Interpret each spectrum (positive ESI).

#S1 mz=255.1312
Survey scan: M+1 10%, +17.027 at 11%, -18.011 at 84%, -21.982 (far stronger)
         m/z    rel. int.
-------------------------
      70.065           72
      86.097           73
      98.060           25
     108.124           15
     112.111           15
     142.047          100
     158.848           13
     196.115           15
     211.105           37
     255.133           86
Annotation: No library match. Ranked ion formulas (unconfirmed): C10H20N2NaO4+ (72% of fragment height). Fragments with one fitting formula: 98.060 C5H8NO+, 86.097 C5H12N+, 70.065 C4H8N+. Commonly read as 86.097 (leucine or isoleucine immonium), 70.065 (proline immonium), though other structures fit. Retention time: 6.5 min. Energy setting: 50.

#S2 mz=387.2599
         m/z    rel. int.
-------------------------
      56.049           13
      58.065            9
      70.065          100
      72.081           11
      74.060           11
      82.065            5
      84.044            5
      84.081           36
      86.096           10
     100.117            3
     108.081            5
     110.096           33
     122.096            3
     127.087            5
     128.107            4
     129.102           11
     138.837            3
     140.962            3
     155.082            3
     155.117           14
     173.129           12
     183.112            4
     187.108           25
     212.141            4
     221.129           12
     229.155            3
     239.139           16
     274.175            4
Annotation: Best ion formula, uncertain: C18H35N4O5+. The spectrum may be mixed. Retention time: 6.5 min. Energy setting: 50.
Fragment ions: 56.049: C3H6N+ | 58.065: C3H8N+ | 70.065: C4H8N+ | 72.081: C4H10N+ | 74.060: C3H8NO+ | 82.065: C5H8N+ | 84.044: C4H6NO+ | 84.081: C5H10N+ | 86.096: C5H12N+ | 108.081: C7H10N+ | 110.096: C7H12N+ | 127.087: C6H11N2O+ | 129.102: C6H13N2O+ | 155.117: C8H15N2O+ | 173.129: C8H17N2O2+ | 183.112: C9H15N2O2+ | 187.108: C8H15N2O3+ | 239.139: C12H19N2O3+

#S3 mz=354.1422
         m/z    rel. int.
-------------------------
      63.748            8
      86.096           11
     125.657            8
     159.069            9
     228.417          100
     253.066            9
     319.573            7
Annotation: Best ion formula, uncertain: C14H25KN3O5+. This ion alone may not settle the call. Much of the strong signal is not assigned to this ion. Retention time: 6.5 min. Energy setting: 50.

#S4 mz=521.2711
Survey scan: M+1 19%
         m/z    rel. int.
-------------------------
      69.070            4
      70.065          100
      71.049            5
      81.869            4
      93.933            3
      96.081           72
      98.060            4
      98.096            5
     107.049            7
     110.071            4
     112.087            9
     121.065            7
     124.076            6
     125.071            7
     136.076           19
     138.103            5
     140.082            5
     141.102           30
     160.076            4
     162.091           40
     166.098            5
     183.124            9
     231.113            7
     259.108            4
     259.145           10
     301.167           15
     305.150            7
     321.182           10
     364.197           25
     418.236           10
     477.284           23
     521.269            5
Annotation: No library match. Ranked ion formulas (unconfirmed): C24H37N6O7+ (86% of fragment height). Fragments with one fitting formula: 141.102 C7H13N2O+, 140.082 C6H10N3O+, 136.076 C8H10NO+, 125.071 C6H9N2O+, 124.076 C7H10NO+, 121.065 C8H9O+, 112.087 C5H10N3+, 107.049 C7H7O+, 98.096 C6H12N+, 96.081 C6H10N+, 71.049 C4H7O+, 70.065 C4H8N+. Commonly read as 136.076 (tyrosine immonium), 70.065 (proline immonium), though other structures fit. Retention time: 6.5 min. Energy setting: 50.

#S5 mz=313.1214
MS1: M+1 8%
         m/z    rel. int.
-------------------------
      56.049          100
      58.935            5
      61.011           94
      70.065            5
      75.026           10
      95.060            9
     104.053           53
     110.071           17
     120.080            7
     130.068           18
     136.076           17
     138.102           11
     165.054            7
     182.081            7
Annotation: Likely Methionyl-tyrosine, CSCCC(N)C(=O)NC(Cc1ccc(O)cc1)C(=O)O or a close isomer (C14H20N2O4S, [M+H]+). Retention time: 6.5 min. Energy setting: 50.
Candidates for C14H20N2O4S [M+H]+, with the chance of each: Methionyl-tyrosine, CSCCC(N)C(=O)NC(Cc1ccc(O)cc1)C(=O)O, p=74% | CSCCC(N)C(=O)Oc1ccc(CC(N)C(=O)O)cc1, p=4% | other, p=22%
Fragment ions: 56.049: C3H6N+ | 61.011: C2H5S+ | 70.065: C4H8N+ | 75.026: C3H7S+ | 95.060: C5H7N2+ | 104.053: C4H10NS+ | 120.080: C8H10N+ | 130.068: C6H12NS+ | 136.076: C8H10NO+ | 165.054: C9H9O3+ | 182.081: C9H12NO3+

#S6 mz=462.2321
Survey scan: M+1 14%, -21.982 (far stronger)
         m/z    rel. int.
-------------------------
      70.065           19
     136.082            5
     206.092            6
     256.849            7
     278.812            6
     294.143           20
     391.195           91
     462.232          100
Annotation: Ion C20H33N5NaO6+, likely [M+Na]+ of C20H33N5O6; structure open. Likely class: Polypeptides. Retention time: 6.5 min. Energy setting: 50.
Fragment ions: 70.065: C4H8N+ | 206.092: C10H12N3O2+ | 391.195: C17H28N4NaO5+ loss of C3H5NO | 462.232: C20H33N5NaO6+ precursor

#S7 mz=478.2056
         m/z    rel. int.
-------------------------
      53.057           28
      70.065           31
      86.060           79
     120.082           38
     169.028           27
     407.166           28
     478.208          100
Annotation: Ion C20H33KN5O6+, likely [M+K]+ of C20H33N5O6; structure open. Likely class: Polypeptides. This ion alone may not settle the call. Retention time: 6.5 min. Energy setting: 50.
Fragment ions: 70.065: C4H8N+ | 86.060: C4H8NO+ | 478.208: C20H33KN5O6+ precursor

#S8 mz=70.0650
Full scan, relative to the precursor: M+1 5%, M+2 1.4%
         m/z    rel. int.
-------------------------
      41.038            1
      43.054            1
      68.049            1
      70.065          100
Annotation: Ion formula C4H8N+; adduct and structure open. Possibly formed in the source. Retention time: 6.6 min. Energy setting: 50.
Fragment ions: 41.038: C3H5+ loss of CH3N | 43.054: C3H7+ loss of HCN | 70.065: C4H8N+ precursor

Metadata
Organism: Escherichia coli
MS platform: Thermo Orbitrap Exploris 240
Material: culture supernatant
Time: 0 h
Dose: 4x MIC
Strain: clinical isolate
Title: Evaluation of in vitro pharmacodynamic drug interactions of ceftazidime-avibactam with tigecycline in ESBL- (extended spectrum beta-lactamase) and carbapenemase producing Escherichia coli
